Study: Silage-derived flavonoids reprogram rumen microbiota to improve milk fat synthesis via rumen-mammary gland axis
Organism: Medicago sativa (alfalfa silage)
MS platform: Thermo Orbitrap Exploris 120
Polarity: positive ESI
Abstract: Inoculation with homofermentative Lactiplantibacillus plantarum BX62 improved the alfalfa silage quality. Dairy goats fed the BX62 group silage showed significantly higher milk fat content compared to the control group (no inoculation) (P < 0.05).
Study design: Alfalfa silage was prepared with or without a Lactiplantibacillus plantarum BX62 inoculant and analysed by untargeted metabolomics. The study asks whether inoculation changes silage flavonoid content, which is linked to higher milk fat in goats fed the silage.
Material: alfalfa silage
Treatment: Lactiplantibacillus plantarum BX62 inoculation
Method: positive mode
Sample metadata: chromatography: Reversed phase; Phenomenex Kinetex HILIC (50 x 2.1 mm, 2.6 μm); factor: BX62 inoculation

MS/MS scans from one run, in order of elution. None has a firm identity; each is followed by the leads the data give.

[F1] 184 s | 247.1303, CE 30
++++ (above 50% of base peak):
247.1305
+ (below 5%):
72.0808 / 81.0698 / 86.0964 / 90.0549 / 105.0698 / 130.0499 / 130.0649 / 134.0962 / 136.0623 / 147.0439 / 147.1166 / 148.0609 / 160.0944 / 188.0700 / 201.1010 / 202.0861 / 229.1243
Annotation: Low-mass fragments fit 147.1166 C11H15+, 130.0499 C5H8NO3+, 105.0698 C8H9+, 90.0549 C3H8NO2+, 86.0964 C5H12N+, 81.0698 C6H9+, 72.0808 C4H10N+. Often a marker: 86.0964 (leucine or isoleucine immonium); isomers are possible. No confident formula. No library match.

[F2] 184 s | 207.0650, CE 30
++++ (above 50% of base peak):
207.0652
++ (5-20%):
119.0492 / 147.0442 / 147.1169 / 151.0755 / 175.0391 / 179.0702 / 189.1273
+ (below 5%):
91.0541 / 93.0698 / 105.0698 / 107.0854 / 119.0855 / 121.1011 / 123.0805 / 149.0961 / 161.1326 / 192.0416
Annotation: Precursor loses CO to 179.0702, CH4O to 175.0391, C2H4O2 to 147.0442. Low-mass fragments fit 119.0855 C9H11+, 105.0698 C8H9+, 93.0698 C7H9+, 91.0541 C7H7+. Often a marker: 91.0541 (benzyl or tropylium); isomers are possible. No confident formula. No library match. The spectrum may be mixed.

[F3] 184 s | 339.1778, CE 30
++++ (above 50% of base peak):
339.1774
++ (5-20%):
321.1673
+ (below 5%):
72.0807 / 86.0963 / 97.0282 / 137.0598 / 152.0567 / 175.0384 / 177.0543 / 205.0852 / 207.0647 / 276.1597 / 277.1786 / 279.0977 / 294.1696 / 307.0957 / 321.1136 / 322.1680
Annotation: Precursor loses H2O to 321.1673. Low-mass fragments fit 97.0282 C5H5O2+, 86.0963 C5H12N+, 72.0807 C4H10N+. Often a marker: 86.0963 (leucine or isoleucine immonium); isomers are possible. No confident formula. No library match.

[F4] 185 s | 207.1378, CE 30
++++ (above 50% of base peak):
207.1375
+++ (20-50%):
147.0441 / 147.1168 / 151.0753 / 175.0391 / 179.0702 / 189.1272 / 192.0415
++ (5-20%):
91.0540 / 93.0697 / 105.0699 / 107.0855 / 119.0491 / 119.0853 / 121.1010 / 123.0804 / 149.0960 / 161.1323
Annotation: Precursor loses H2O to 189.1272, CH2O2 to 161.1323, C4H8 to 151.0753, C2H4O2 to 147.1168. Formula candidates: C13H19O2+ (score 0.89, explains 70%). Assuming C13H19O2+: fragment formulas: 189.1272 C13H17O+, 161.1323 C12H17+, 151.0753 C9H11O2+, 149.0960 C10H13O+, 147.1168 C11H15+, 123.0804 C8H11O+, 121.1010 C9H13+, 119.0853 C9H11+, 119.0491 C8H7O+, 107.0855 C8H11+, 105.0699 C8H9+, 93.0697 C7H9+, 91.0540 C7H7+. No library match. The spectrum may be mixed.

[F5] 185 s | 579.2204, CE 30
++++ (above 50% of base peak):
579.2195 [C30H36NaO10+ precursor]
+ (below 5%):
159.0417 [C8H8NaO2+] / 382.1381 [C20H23NaO6+•]
Annotation: C30H36NaO10+; most likely C30H36O10 as [M+Na]+. No structure assigned. A better scan would help confirm this.
Chance of each structure for C30H36O10 [M+Na]+: COc1cc(CC2COC(c3ccc(OC(CO)C(O)c4ccc(O)c(OC)c4)c(OC)c3)C2CO)ccc1O: 0.14; COc1cc(C(O)C(CO)Oc2ccc(C3Oc4c(OC)cc(CCCO)cc4C3CO)cc2OC)ccc1O: 0.05; COc1cc(C(O)C(CO)Oc2ccc(CC3COC(c4ccc(O)c(OC)c4)C3CO)cc2OC)ccc1O: 0.04; other: 0.77

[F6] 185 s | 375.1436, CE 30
++++ (above 50% of base peak):
119.0492 [C8H7O+] / 124.0757 / 151.0391 [C8H7O3+] / 151.0753 [C9H11O2+] / 343.1294
+++ (20-50%):
137.0596 [C8H9O2+] / 147.0441 [C9H7O2+] / 178.0627 [C10H10O3+•] / 179.0702 [C10H11O3+] / 196.0730 [C10H12O4+•]
++ (5-20%):
91.0542 [C7H7+] / 105.0335 [C7H5O+] / 109.0648 [C7H9O+] / 153.0546 [C8H9O3+] / 161.0600 [C10H9O2+] / 167.0702 [C9H11O3+] / 187.0755 [C12H11O2+] / 195.0651 [C10H11O4+]
Annotation: C20H23O7+; most likely C20H22O7 as [M+H]+. No structure assigned.

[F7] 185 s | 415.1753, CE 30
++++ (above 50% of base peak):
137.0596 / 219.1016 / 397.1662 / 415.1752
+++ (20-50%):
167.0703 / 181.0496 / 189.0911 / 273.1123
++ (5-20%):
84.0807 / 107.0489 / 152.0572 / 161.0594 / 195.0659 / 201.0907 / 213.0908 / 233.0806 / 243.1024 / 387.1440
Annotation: Precursor loses H2O to 397.1662, C2H4 to 387.1440. Low-mass fragments fit 84.0807 C5H10N+. Often a marker: 84.0807 (lysine or pipecolate immonium); isomers are possible. No confident formula. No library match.

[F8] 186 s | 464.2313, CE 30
++++ (above 50% of base peak):
122.0270 [C3H8NO2S+] / 211.1329 [C12H19O3+]
+++ (20-50%):
83.0855 [C6H11+] / 115.0753 [C6H11O2+] / 123.0804 [C8H11O+] / 143.1067 [C8H15O2+] / 193.1222 [C12H17O2+] / 289.1799 [C18H25O3+] / 307.1904 [C18H27O4+] / 325.2008 [C18H29O5+]
++ (5-20%):
69.0699 [C5H9+] / 97.0648 [C6H9O+] / 109.0647 [C7H9O+] / 159.0802 [C11H11O+] / 185.1167 [C10H17O3+] / 237.1486 [C14H21O3+] / 271.1696 [C18H23O2+] / 335.1637
Annotation: C21H38NO8S+; most likely C21H37NO8S as [M+H]+. No structure assigned. A better scan would help confirm this.

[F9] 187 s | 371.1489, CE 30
++++ (above 50% of base peak):
167.0703 [C9H11O3+]
+++ (20-50%):
175.0754 [C11H11O2+]
++ (5-20%):
81.0698 [C6H9+] / 107.0491 [C7H7O+] / 137.0600 [C8H9O2+] / 161.0596 [C10H9O2+] / 168.0733 / 187.0754 [C12H11O2+] / 191.0703 [C11H11O3+] / 199.0759 [C13H11O2+] / 255.1713 / 281.1166 [C18H17O3+ (C3H6O3 lost)] / 295.2026 / 307.1533 / 309.1123 [C19H17O4+ (C2H6O2 lost)] / 321.1145 / 341.1401 / 353.1567
Annotation: Tentative composition C21H23O6+.
Chance of each structure for C21H24O7 [M+H-H2O]+: Simulanol, COc1cc(C2Oc3c(OC)cc(C=CCO)cc3C2CO)cc(OC)c1O: 0.11; other: 0.89

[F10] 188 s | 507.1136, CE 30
++++ (above 50% of base peak):
331.0810 [C17H15O7+]
++ (5-20%):
332.0846 / 507.1130 [C23H23O13+ precursor]
+ (below 5%):
315.0499 / 316.0571
Annotation: C23H23O13+; most likely C23H22O13 as [M+H]+. No structure assigned. Class: Flavonoids.
Chance of each structure for C23H22O13 [M+H]+: 7-GlcA tricin, COc1cc(-c2cc(=O)c3c(O)cc(OC4OC(C(=O)O)C(O)C(O)C4O)cc3o2)cc(OC)c1O: 0.13; other: 0.87

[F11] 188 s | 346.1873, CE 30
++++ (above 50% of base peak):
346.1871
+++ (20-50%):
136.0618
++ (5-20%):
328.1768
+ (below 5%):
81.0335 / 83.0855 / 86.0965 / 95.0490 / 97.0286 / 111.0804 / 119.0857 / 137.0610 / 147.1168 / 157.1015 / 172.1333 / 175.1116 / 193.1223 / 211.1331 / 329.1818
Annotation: Precursor loses H2O to 328.1768. Formula candidates: C17H24N5O3+ (score 0.72, explains 93%). The first would be C17H23N5O3 as [M+H]+. Assuming C17H24N5O3+: fragments: 328.1768 C17H22N5O2+, 211.1331 C12H19O3+, 193.1223 C12H17O2+, 175.1116 C12H15O+, 172.1333 C9H18NO2+, 136.0618 C5H6N5+, 83.0855 C6H11+, 81.0335 C5H5O+. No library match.

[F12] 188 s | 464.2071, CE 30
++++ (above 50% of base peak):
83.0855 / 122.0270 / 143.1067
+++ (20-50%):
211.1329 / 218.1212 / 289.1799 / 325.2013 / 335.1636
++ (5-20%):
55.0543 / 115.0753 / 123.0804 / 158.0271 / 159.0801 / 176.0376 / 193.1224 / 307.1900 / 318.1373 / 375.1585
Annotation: Precursor loses C5H7NO3 to 335.1636. Low-mass fragments fit 143.1067 C8H15O2+, 123.0804 C8H11O+, 115.0753 C6H11O2+, 83.0855 C6H11+, 55.0543 C4H7+. Formula candidates: C19H34N3O8S+ (score 0.40, explains 100%). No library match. The spectrum may be mixed.

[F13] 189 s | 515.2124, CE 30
++++ (above 50% of base peak):
229.1224 [C15H17O2+] / 247.1330 [C15H19O3+] / 321.1698 [C18H25O5+]
+++ (20-50%):
187.1115 [C13H15O+] / 191.0703 [C11H11O3+] / 201.1274 [C14H17O+]
++ (5-20%):
121.0647 [C8H9O+] / 135.0805 [C9H11O+] / 141.0183 [C6H5O4+] / 163.0751 [C10H11O2+] / 173.1324 [C13H17+] / 177.0548 [C10H9O3+] / 205.1223 [C13H17O2+] / 219.1382 [C14H19O2+] / 230.1254 / 248.1367 / 322.1732 / 339.1395
Annotation: C24H35O12+; most likely C24H34O12 as [M+H]+. No structure assigned.
Chance of each structure for C24H34O12 [M+H]+: CC(C=CC1(O)C(C)=CC(=O)CC1(C)C)=CC(=O)OCC(O)COC1OC(C(=O)O)C(O)C(O)C1O (in silico): 0.07; CC(C=CC1(O)C(C)=CC(=O)CC1(C)C)=CC(=O)OCC(CO)OC1OC(C(=O)O)C(O)C(O)C1O (in silico): 0.03; other: 0.90

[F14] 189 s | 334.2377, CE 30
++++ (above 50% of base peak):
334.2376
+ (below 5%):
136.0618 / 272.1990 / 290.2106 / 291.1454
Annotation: Tentative composition C20H32NO3+. Another ion of the same compound would help confirm this.

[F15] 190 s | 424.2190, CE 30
++++ (above 50% of base peak):
152.0567 [C5H6N5O+]
+++ (20-50%):
136.0618 [C5H6N5+] / 406.2082 [C19H28N5O5+ (H2O lost)] / 424.2179 [C19H30N5O6+ precursor]
++ (5-20%):
69.0335 [C4H5O+] / 109.1011 [C8H13+] / 374.1754 / 392.1820
+ (below 5%):
67.0542 / 71.0491 / 95.0490 [C6H7O+] / 137.0459 / 223.1322 / 239.1641 [C14H23O3+] / 360.2037 / 388.1979 [C19H26N5O4+ (2 H2O lost)] / 392.2349 / 407.2101
Annotation: Tentative composition C19H30N5O6+.
